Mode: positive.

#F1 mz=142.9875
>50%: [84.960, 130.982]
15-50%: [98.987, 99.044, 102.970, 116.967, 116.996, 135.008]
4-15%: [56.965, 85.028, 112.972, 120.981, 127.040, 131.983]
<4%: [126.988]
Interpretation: Reads as inorganic or metal-containing ion. Estimated probability 0.80. Observed at 0.8 min.

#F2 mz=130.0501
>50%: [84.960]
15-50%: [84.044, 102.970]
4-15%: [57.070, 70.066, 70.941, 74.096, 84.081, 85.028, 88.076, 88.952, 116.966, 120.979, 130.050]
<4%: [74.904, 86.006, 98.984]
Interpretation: Ion formula C5H8NO3+; adduct and structure open. Some main peaks are unassigned, so the spectrum may be mixed. Observed at 0.9 min.

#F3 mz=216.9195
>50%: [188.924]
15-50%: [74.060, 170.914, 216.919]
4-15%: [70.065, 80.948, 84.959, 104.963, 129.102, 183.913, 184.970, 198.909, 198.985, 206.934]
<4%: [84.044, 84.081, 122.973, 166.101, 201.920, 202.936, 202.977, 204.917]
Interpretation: Reads as inorganic or metal-containing ion. Estimated probability 0.65. Observed at 0.9 min.

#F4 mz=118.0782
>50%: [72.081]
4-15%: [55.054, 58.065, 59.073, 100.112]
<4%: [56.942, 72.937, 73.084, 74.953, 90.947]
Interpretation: No confident match or formula. Observed at 1.0 min.

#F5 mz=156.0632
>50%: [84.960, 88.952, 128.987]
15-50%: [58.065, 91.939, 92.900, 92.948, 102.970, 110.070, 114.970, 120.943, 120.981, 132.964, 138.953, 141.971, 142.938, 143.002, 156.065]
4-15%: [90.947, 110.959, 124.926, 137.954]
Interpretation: Reads as inorganic or metal-containing ion. Estimated probability 0.80. Observed at 1.0 min.

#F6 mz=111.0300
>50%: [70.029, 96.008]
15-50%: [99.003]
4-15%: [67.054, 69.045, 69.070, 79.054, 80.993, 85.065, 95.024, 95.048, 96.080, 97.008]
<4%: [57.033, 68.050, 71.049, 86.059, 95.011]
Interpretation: No confident match or formula. Observed at 1.0 min.

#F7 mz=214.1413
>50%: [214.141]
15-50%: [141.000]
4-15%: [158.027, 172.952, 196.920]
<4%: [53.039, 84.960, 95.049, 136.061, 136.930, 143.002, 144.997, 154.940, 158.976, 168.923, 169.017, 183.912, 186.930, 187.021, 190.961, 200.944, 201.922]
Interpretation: Ion formula C9H21NNaO3+; adduct and structure open. Another ion of the same compound would help confirm this. Observed at 1.0 min.

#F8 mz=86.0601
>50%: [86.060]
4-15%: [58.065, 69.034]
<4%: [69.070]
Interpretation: Ion C4H8NO+, likely [M+H]+ of C4H7NO; structure open. Estimated probability 0.89. Observed at 1.0 min.
Peak formulas, by exact mass: 86.060 C4H8NO+ (precursor); 69.034 C4H5O+ (loss of NH3); 58.065 C3H8N+ (loss of CO)
Structure candidates, most likely first: 2-Pyrrolidinone, OC1=NCCC1 as [M+H]+ (30%); gamma-Aminobutyric acid, NCCCC(=O)O as [M+H-H2O]+ (3%); other (67%)

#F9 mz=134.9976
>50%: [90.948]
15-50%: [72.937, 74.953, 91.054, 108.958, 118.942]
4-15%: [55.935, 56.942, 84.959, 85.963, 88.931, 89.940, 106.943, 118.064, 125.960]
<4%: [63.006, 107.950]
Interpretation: Reads as inorganic or metal-containing ion. Estimated probability 0.80. Observed at 1.1 min.

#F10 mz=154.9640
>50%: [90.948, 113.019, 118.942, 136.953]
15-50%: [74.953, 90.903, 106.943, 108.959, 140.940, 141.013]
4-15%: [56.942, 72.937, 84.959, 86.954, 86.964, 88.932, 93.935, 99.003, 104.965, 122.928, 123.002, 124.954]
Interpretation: Reads as inorganic or metal-containing ion. Estimated probability 0.80. Observed at 1.1 min.

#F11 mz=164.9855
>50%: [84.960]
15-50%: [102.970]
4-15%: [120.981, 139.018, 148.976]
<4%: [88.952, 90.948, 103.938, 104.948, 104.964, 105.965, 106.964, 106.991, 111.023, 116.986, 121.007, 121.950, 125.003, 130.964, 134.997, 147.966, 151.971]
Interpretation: Reads as inorganic or metal-containing ion. Estimated probability 0.80. Observed at 1.1 min.

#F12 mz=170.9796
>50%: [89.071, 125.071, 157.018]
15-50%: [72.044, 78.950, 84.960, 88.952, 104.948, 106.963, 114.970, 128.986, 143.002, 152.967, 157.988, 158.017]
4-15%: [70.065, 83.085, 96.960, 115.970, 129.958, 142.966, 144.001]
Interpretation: Reads as inorganic or metal-containing ion. Estimated probability 0.80. Observed at 1.1 min.

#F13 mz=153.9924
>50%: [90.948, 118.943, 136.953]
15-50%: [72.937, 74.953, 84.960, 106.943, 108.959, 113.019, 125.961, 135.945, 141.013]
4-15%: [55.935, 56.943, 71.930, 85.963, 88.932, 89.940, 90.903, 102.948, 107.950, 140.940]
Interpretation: Reads as inorganic or metal-containing ion. Estimated probability 0.80. Observed at 1.2 min.

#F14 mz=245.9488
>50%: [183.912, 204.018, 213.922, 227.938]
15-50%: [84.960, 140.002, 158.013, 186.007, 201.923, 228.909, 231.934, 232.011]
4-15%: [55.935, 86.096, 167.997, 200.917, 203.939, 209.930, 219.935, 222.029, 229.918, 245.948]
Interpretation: Reads as inorganic or metal-containing ion. Estimated probability 0.80. Observed at 1.3 min.

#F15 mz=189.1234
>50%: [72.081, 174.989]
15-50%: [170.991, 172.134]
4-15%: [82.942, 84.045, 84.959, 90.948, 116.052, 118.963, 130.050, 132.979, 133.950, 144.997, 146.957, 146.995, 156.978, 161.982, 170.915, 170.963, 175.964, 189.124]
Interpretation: Ion C8H17N2O3+, likely [M+H]+ of C8H16N2O3; structure open. Observed at 1.3 min.

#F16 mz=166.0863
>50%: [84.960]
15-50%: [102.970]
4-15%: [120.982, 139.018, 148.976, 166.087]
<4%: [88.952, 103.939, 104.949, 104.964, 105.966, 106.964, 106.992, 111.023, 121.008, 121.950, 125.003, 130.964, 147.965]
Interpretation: Ion formula C9H12NO2+; adduct and structure open. Some main peaks are unassigned, so the spectrum may be mixed. Observed at 1.4 min.

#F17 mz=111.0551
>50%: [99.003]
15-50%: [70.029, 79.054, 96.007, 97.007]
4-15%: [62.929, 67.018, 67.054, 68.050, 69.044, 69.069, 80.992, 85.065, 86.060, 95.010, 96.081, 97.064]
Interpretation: No annotation. Observed at 1.4 min.

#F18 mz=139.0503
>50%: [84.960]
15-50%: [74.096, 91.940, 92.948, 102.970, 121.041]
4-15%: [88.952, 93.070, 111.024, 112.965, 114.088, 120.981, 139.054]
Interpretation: Ion formula C6H7N2O2+; adduct and structure open. A better scan would help confirm this. Some main peaks are unassigned, so the spectrum may be mixed. Observed at 1.5 min.

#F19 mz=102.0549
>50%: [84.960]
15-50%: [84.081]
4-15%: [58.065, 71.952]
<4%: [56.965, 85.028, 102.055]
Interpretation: Ion formula C4H8NO2+; adduct and structure open. Some main peaks are unassigned, so the spectrum may be mixed. Observed at 1.5 min.

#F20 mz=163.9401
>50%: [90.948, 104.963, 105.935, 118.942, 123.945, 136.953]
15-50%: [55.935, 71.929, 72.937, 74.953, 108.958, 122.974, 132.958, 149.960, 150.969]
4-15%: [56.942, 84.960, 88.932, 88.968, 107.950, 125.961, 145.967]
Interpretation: Reads as inorganic or metal-containing ion. Estimated probability 0.80. Observed at 1.5 min.

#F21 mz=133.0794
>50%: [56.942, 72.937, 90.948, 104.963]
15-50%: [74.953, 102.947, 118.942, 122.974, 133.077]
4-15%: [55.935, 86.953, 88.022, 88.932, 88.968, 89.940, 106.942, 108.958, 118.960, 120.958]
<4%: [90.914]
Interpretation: Reads as inorganic or metal-containing ion. Estimated probability 0.80. Observed at 1.5 min.

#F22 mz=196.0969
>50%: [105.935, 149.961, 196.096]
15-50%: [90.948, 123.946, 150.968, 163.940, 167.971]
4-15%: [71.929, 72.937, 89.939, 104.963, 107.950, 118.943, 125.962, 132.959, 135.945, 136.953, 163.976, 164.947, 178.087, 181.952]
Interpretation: Ion formula probably C10H14NO3+. Some main peaks are unassigned, so the spectrum may be mixed. Observed at 1.6 min.

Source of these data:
Species: Mus musculus
Mass spectrometer: Q Exactive HF
Run details: material: pancreatic islets
Dataset: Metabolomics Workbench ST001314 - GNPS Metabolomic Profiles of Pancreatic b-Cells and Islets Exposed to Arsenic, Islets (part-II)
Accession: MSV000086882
